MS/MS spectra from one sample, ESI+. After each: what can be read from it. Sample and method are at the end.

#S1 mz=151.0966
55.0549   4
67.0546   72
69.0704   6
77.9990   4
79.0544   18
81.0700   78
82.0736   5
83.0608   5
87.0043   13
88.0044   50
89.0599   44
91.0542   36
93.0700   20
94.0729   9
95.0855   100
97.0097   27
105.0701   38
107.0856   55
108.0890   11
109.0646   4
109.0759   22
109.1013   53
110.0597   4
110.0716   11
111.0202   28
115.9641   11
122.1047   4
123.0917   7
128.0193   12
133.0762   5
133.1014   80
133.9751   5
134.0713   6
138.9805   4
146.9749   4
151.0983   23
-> Tentative composition C6H15O4+. Much of the strong signal is not assigned to this ion. Elutes at 471 s.

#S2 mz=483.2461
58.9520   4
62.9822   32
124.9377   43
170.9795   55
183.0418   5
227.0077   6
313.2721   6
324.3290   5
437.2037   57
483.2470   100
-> Mass differences fit C2H6O to 437.2037. Candidate ion formulas, none certain: C22H45O5P2S+ 0.15. Elutes at 472 s.

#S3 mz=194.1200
57.0702   4 C4H9+
58.0656   20 C3H8N+
67.0546   11 C5H7+
71.0493   4 C4H7O+
71.9521   4
79.0545   5 C6H7+
81.0701   17 C6H9+
83.0856   3 C6H11+
85.0649   4 C5H9O+
89.0596   3
91.0541   3 C7H7+
93.0699   11 C7H9+
95.0856   26 C7H11+
97.0647   5 C6H9O+
105.0702   7 C8H9+
107.0854   9 C8H11+
109.1012   15 C8H13+
110.1045   3
111.0804   5 C7H11O+
111.9681   4
112.9668   4
119.0855   17 C9H11+
120.0888   4
121.1012   7 C9H13+
130.9998   2
133.1011   17 C10H13+
134.1046   3
135.0441   58 C8H7O2+
135.1168   11 C10H15+
137.0962   3 C9H13O+
147.1170   9
148.9766   2
149.1325   10
175.1482   43
176.1516   10
194.1174   100 C11H16NO2+ precursor
-> C11H16NO2+; most likely C11H15NO2 as [M+H]+. No structure assigned. Confidence 0.79. Elutes at 472 s.

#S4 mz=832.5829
57.0704   6 C4H9+
67.0546   4 C5H7+
69.0703   2
71.0732   6
71.0858   5 C5H11+
79.0546   2
81.0701   5 C6H9+
83.0856   3
85.1013   3
86.0965   64 C5H12N+
91.0542   5 C7H7+
93.0698   1
95.0855   6 C7H11+
97.1011   2
105.0701   2
107.0855   1
109.1013   4
119.0856   4
123.1166   1
133.1015   3
146.9818   100 C2H5NaO4P+
184.0733   4
341.3052   5 C21H41O3+
649.5162   17
650.5165   1
773.5051   1
-> C46H84NNaO8P+; most likely C46H84NO8P as [M+Na]+. No structure assigned. Class: Glycerophospholipids. Confidence 0.85. Elutes at 473 s.

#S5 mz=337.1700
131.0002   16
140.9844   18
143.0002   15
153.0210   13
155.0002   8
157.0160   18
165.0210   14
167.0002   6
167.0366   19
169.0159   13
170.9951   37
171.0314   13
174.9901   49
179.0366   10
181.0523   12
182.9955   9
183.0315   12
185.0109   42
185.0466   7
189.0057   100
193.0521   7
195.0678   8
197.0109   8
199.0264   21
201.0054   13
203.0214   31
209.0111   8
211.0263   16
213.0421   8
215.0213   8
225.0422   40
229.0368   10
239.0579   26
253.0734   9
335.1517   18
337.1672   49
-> Likely nickel adduct ion: NiC15H35O2S+. Confidence 0.66. Elutes at 473 s.

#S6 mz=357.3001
55.0548   25 C4H7+
57.0340   12 C3H5O+
57.0704   38 C4H9+
67.0546   38 C5H7+
69.0702   57 C5H9+
71.0859   34 C5H11+
79.0545   17 C6H7+
81.0701   56 C6H9+
83.0857   47 C6H11+
85.1014   20 C6H13+
93.0699   34 C7H9+
95.0856   78 C7H11+
97.0649   23 C6H9O+
97.1012   42 C7H13+
107.0856   42 C8H11+
109.1013   46 C8H13+
111.0805   11 C7H11O+
111.1169   21 C8H15+
115.9641   12
121.1013   100 C9H13+
123.1166   19 C9H15+
125.0961   9 C8H13O+
135.1169   78 C10H15+
137.1328   8 C10H17+
149.1326   48 C11H17+
151.1484   10 C11H19+
153.1273   7 C10H17O+
163.1481   18 C12H19+
165.1639   12 C12H21+
177.1641   7 C13H21+
191.1796   9 C14H23+
247.2422   70 C18H31+
248.2454   10
265.2523   60 C18H33O+
339.2892   34 C21H39O3+
357.2997   11 C21H41O4+ precursor
-> A weak lead: MG 18:1, C21H40O4, [M+H]+. Confidence 0.51. Elutes at 473 s.

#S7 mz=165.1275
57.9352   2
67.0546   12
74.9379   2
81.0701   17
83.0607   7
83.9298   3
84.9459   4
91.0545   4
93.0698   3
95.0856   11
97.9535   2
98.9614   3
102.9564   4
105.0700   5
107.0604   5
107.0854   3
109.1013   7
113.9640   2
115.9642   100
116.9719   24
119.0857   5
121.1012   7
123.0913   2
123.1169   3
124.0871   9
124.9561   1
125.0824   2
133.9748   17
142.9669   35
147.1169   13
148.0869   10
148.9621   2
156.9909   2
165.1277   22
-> Tentative composition C11H17O+. Much of the strong signal is not assigned to this ion. Elutes at 474 s.

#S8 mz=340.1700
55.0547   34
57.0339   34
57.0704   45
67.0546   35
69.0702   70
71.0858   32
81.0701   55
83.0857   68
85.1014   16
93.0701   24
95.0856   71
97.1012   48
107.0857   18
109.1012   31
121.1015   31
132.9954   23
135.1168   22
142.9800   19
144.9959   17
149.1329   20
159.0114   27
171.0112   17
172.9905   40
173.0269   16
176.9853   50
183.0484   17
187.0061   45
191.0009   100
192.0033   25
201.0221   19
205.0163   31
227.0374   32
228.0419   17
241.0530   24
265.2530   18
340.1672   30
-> Fragments with one fitting formula: 149.1329 C11H17+, 135.1168 C10H15+, 121.1015 C9H13+, 109.1012 C8H13+, 107.0857 C8H11+, 97.1012 C7H13+, 95.0856 C7H11+, 93.0701 C7H9+, 85.1014 C6H13+, 83.0857 C6H11+, 81.0701 C6H9+, 71.0858 C5H11+, 69.0702 C5H9+, 67.0546 C5H7+, 57.0704 C4H9+, 57.0339 C3H5O+, 55.0547 C4H7+. Elutes at 475 s.

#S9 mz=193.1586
57.0701   2
58.0656   23
67.0546   12 C5H7+
71.0494   3
79.0545   4
81.0699   16 C6H9+
83.0487   3
83.0856   3
85.0647   3
91.0541   5 C7H7+
93.0700   19 C7H9+
95.0856   30 C7H11+
97.1014   3
99.0794   3
104.8785   3
105.0698   11 C8H9+
107.0855   14 C8H11+
109.1013   16 C8H13+
111.9683   13
119.0855   17 C9H11+
121.1013   5 C9H13+
128.9640   4
133.1011   24 C10H13+
135.0441   100
135.1172   5 C10H15+
137.0959   3
146.9744   13
147.1171   18 C11H15+
149.1328   14 C11H17+
151.0975   3
152.0819   4
165.0376   3
169.9903   14
175.1481   61 C13H19+
193.1589   92 C13H21O+ precursor
-> C13H21O+; most likely C13H20O as [M+H]+. No structure assigned. Confidence 0.80. Elutes at 475 s.

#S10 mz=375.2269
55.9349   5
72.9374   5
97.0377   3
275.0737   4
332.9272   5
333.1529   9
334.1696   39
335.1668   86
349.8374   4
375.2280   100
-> Tentative composition C21H31N2O4+. This scan alone may not settle the call. Much of the strong signal is not assigned to this ion. Elutes at 476 s.

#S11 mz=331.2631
67.0546   16 C5H7+
69.0702   4 C5H9+
79.0544   7 C6H7+
81.0701   27 C6H9+
83.0857   3 C6H11+
91.0543   10 C7H7+
93.0700   12 C7H9+
95.0856   25 C7H11+
105.0700   10 C8H9+
107.0855   12 C8H11+
109.1013   18 C8H13+
119.0857   18 C9H11+
121.1012   23 C9H13+
123.1170   10 C9H15+
131.0857   6 C10H11+
133.1012   22 C10H13+
135.1168   14 C10H15+
145.1013   6 C11H13+
147.1170   18 C11H15+
149.1325   10 C11H17+
159.1163   4 C12H15+
161.1326   19 C12H17+
163.1484   5 C12H19+
173.1328   4 C13H17+
175.1483   14 C13H19+
187.1489   5 C14H19+
189.1641   10 C14H21+
195.1385   4 C12H19O2+
203.1791   9 C15H23+
207.1379   4 C13H19O2+
221.1539   4 C14H21O2+
235.1693   5 C15H23O2+
247.1693   4 C16H23O2+
249.1852   6 C16H25O2+
261.1844   4 C17H25O2+
331.2632   100 C22H35O2+ precursor
-> A weak lead: FA 22:4;O, C22H36O3, [M+H-H2O]+. Confidence 0.84. Elutes at 477 s.

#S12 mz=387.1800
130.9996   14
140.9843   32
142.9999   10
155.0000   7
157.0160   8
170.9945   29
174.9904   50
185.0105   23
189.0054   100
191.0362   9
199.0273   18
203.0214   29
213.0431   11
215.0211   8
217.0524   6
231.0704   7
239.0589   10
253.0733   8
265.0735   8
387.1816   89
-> Reads as metal adduct ion. Confidence 0.83. Elutes at 477 s.

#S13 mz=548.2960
57.0705   16 C4H9+
71.0861   7 C5H11+
82.0909   6
85.1012   8 C6H13+
95.0860   7 C7H11+
109.1009   7 C8H13+
110.0209   9 C3H5NNaO2+
111.9814   6
120.9662   56
137.1039   8
195.0025   13 C3H9NaO6P+
207.9979   90 C3H8NNaO6P+
219.1938   8
341.3048   80 C21H41O3+
443.2537   29 C21H41NaO6P+
461.2643   100 C21H43NaO7P+
526.1124   8
536.9933   8
548.2974   31 C24H48NNaO9P+ precursor
-> A weak lead: LPS 18:0, C24H48NO9P, [M+Na]+. Confidence 0.61. Elutes at 477 s.

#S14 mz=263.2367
57.0704   14 C4H9+
67.0546   32 C5H7+
69.0703   12 C5H9+
71.0858   4 C5H11+
79.0546   4 C6H7+
81.0700   53 C6H9+
83.0858   11 C6H11+
85.1014   3 C6H13+
91.0544   4 C7H7+
93.0700   12 C7H9+
95.0857   59 C7H11+
97.0652   4 C6H9O+
97.1014   5 C7H13+
99.0806   3 C6H11O+
105.0701   9 C8H9+
107.0856   18 C8H11+
109.1012   36 C8H13+
113.0959   3 C7H13O+
119.0858   14 C9H11+
121.1012   15 C9H13+
123.1168   16 C9H15+
133.1013   16 C10H13+
135.1170   15 C10H15+
137.1325   9 C10H17+
147.1170   14 C11H15+
149.1326   14 C11H17+
151.1482   3 C11H19+
161.1327   12 C12H17+
163.1478   8 C12H19+
165.1643   4 C12H21+
175.1486   12 C13H19+
189.1632   3 C14H21+
203.1796   3 C15H23+
219.2100   3 C16H27+
245.2262   55 C18H29+
263.2370   100 C18H31O+ precursor
-> Composition C18H31O+; not identified further. Class: Fatty Acyls. Confidence 1.00. Elutes at 478 s.

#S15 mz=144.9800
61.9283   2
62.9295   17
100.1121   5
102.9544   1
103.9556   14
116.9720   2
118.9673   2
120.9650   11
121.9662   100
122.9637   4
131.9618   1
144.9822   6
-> Reads as inorganic or metal-containing ion. Confidence 0.80. Elutes at 478 s.

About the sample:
Sample origin: Mus musculus
MS platform: Q Exactive
Preparation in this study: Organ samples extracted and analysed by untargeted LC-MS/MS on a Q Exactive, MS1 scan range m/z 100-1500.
This injection: sex: female; material: spleen
Data set: ABX 3D Mouse Plates 22-28
Keywords: 3DMouse
